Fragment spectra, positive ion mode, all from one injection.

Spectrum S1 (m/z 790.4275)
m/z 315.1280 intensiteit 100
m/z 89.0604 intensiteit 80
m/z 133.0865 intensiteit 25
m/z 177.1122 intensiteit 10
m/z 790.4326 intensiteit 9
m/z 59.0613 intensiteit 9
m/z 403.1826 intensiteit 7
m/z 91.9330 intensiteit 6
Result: Small ions: 89.0604 C4H9O2+, 59.0613 C2H7N2+. Eluted at 220 s.

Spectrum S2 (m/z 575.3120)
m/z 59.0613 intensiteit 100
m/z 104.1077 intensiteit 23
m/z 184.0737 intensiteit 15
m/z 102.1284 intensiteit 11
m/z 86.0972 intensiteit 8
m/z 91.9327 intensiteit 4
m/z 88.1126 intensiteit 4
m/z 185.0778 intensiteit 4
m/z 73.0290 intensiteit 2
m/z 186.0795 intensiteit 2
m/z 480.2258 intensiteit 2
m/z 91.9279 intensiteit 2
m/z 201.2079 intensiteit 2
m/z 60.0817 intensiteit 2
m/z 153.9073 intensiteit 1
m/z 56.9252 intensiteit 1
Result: The ion is C30H49NaO7P+. This ion alone may not settle the call. Some main peaks are unassigned, so the spectrum may be mixed. Eluted at 221 s.

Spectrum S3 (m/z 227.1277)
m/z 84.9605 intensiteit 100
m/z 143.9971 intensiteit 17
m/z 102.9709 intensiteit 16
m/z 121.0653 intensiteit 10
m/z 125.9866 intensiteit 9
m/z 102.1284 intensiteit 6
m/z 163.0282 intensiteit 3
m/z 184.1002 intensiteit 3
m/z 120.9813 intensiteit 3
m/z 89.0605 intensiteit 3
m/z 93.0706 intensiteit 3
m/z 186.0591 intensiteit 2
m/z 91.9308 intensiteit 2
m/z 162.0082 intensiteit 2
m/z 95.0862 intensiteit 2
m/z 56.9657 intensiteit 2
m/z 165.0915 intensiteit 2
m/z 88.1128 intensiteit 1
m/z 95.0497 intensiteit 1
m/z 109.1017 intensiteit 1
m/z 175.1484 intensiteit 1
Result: Tentative composition C12H19O4+. May be an in-source fragment. Some main peaks are unassigned, so the spectrum may be mixed. Eluted at 221 s.

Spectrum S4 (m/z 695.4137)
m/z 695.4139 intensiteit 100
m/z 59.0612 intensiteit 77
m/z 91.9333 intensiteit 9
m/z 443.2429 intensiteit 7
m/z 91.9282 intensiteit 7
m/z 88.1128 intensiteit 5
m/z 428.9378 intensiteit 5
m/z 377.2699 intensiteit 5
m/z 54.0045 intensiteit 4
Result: Small ions: 88.1128 C5H14N+, 59.0612 C2H7N2+. Eluted at 221 s.

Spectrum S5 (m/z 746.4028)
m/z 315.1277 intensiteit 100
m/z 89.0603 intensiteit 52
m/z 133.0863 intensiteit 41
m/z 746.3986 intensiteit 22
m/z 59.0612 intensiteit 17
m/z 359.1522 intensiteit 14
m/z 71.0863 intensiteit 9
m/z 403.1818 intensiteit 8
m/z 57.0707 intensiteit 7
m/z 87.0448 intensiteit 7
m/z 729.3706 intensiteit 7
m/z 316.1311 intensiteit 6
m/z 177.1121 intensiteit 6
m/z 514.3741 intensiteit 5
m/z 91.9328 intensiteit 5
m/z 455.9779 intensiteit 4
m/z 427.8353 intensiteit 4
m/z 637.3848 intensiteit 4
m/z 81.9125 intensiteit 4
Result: Small ions: 89.0603 C4H9O2+, 87.0448 C4H7O2+, 71.0863 C5H11+, 59.0612 C2H7N2+, 57.0707 C4H9+. Eluted at 223 s.

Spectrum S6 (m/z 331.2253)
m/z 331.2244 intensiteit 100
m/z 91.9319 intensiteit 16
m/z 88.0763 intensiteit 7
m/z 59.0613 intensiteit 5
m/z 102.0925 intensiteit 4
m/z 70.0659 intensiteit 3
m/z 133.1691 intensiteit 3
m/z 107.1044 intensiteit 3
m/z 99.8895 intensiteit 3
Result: Small ions: 88.0763 C4H10NO+, 70.0659 C4H8N+, 59.0613 C2H7N2+. Eluted at 224 s.

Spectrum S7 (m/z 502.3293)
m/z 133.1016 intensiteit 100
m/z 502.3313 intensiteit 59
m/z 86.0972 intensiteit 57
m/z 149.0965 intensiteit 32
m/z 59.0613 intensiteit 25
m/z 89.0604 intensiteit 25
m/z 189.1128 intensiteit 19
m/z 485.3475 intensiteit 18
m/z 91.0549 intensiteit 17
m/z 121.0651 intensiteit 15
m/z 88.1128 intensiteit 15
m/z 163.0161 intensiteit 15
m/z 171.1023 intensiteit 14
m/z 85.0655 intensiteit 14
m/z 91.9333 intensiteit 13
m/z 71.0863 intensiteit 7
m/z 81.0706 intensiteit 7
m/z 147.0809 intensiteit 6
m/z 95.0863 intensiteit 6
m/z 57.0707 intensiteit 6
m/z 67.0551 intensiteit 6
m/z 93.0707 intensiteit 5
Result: Tentative composition C26H49NO6P+. This scan alone may not settle the call. (p = 0.68). Eluted at 225 s.
Fragment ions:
- 57.0707 = C4H9+
- 67.0551 = C5H7+
- 71.0863 = C5H11+
- 81.0706 = C6H9+
- 85.0655 = C5H9O+
- 86.0972 = C5H12N+
- 88.1128 = C5H14N+
- 91.0549 = C7H7+
- 93.0707 = C7H9+
- 95.0863 = C7H11+
- 121.0651 = C8H9O+
- 133.1016 = C10H13+
- 147.0809 = C10H11O+
- 149.0965 = C10H13O+
- 163.0161 = C5H8O4P+
- 171.1023 = C9H15O3+
- 502.3313 = C26H49NO6P+ (precursor)

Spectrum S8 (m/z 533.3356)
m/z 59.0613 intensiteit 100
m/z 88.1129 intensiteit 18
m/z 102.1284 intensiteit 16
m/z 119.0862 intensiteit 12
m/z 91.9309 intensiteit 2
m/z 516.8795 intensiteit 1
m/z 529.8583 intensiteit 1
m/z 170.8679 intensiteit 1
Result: Small ions: 119.0862 C9H11+, 102.1284 C6H16N+, 88.1129 C5H14N+, 59.0613 C2H7N2+. Eluted at 225 s.

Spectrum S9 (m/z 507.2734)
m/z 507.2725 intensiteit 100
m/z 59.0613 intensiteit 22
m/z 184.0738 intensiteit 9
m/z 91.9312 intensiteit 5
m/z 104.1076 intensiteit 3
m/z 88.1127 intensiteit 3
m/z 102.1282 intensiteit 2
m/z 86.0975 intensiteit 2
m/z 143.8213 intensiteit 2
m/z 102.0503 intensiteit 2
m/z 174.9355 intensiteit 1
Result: Small ions: 104.1076 C5H14NO+, 102.1282 C6H16N+, 88.1127 C5H14N+, 86.0975 C5H12N+, 59.0613 C2H7N2+. Eluted at 226 s.

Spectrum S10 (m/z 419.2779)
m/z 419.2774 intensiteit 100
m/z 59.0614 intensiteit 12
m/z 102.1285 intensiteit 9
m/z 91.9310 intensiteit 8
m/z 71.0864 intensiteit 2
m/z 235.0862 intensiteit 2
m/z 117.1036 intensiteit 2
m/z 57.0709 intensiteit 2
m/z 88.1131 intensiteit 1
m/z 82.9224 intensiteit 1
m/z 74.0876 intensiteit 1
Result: The ion is C23H40NaO5+. This ion alone may not settle the call. Eluted at 226 s.

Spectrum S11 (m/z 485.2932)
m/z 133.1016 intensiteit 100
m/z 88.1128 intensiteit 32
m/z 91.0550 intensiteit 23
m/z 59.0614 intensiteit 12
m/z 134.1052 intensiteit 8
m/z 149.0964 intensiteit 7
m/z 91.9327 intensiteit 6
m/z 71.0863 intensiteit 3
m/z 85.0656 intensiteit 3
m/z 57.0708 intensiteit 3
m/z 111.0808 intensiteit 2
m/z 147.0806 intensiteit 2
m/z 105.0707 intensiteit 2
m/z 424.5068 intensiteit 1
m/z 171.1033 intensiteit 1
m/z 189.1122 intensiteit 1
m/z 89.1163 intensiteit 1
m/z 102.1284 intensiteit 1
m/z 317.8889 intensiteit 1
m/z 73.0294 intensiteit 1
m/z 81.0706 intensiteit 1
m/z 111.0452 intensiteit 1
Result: [M+H]+ of C29H40O6, probably CCCc1ccc(C2OC(C(O)CO)C3OC(c4ccc(CCC)cc4)OC(CCC)C3O2)cc1. (p = 0.76). Eluted at 226 s.
Ranked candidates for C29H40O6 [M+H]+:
- 0.76 CCCc1ccc(C2OC(C(O)CO)C3OC(c4ccc(CCC)cc4)OC(CCC)C3O2)cc1
- 0.24 not listed
Fragment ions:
- 91.0550 = C7H7+ benzyl/tropylium
- 133.1016 = C10H13+
- 149.0964 = C10H13O+

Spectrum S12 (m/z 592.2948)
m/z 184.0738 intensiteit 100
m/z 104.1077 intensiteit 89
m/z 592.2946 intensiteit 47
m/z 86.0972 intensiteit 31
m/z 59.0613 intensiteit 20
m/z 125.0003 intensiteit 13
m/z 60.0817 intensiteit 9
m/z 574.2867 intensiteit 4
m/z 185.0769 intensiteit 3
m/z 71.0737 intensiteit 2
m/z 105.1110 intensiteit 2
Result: Small ions: 104.1077 C5H14NO+, 86.0972 C5H12N+, 60.0817 C3H10N+, 59.0613 C2H7N2+. Eluted at 227 s.

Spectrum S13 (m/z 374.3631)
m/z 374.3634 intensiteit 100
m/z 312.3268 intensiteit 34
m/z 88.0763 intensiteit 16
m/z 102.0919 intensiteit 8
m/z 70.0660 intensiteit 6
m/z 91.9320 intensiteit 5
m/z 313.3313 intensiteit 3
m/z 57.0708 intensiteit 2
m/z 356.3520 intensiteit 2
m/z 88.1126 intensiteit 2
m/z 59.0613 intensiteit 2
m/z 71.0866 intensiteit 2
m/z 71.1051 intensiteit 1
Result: [M+H]+ of C22H47NO3; a weak lead is 2-[hexadecyl-[2-(2-hydroxyethoxy)ethyl]amino]ethanol, CCCCCCCCCCCCCCCCN(CCO)CCOCCO or something close to it. (p = 0.62). Eluted at 227 s.
Ranked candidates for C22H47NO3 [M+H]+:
- 0.62 2-[hexadecyl-[2-(2-hydroxyethoxy)ethyl]amino]ethanol, CCCCCCCCCCCCCCCCN(CCO)CCOCCO
- 0.38 not listed
Fragment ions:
- 57.0708 = C4H9+
- 70.0660 = C4H8N+
- 71.0866 = C5H11+
- 88.0763 = C4H10NO+
- 88.1126 = C5H14N+
- 102.0919 = C5H12NO+
- 312.3268 = C20H42NO+
- 356.3520 = C22H46NO2+
- 374.3634 = C22H48NO3+ (precursor)

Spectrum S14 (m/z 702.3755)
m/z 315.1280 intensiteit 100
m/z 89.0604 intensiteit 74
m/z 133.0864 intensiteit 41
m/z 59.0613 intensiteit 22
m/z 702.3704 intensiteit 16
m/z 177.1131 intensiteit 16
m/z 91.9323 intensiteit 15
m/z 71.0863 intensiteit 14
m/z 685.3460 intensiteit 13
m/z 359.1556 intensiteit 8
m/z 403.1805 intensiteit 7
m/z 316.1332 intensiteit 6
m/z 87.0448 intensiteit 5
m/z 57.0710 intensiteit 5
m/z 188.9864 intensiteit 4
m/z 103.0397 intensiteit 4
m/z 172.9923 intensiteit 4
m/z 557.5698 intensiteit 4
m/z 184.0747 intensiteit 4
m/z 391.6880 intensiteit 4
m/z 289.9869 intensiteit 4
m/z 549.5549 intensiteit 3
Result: Small ions: 89.0604 C4H9O2+, 87.0448 C4H7O2+, 71.0863 C5H11+, 59.0613 C2H7N2+. Eluted at 228 s.

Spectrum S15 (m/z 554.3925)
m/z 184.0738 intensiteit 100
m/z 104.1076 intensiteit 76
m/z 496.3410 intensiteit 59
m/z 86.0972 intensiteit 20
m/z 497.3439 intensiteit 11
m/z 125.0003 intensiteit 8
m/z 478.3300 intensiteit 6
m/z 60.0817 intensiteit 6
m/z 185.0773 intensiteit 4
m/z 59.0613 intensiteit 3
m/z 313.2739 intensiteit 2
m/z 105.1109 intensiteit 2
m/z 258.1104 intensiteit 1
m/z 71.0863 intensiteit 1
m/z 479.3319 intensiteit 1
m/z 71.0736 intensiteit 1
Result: Likely formula C26H53N2O7P ([M+NH4]+, ion C26H57N3O7P+). (p = 0.72). Eluted at 228 s.
Fragment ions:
- 60.0817 = C3H10N+
- 86.0972 = C5H12N+
- 104.1076 = C5H14NO+
- 478.3300 = C24H49NO6P+
- 496.3410 = C24H51NO7P+

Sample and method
Organism or sample type: Homo sapiens
Mass spectrometer: Q-Exactive
Preparation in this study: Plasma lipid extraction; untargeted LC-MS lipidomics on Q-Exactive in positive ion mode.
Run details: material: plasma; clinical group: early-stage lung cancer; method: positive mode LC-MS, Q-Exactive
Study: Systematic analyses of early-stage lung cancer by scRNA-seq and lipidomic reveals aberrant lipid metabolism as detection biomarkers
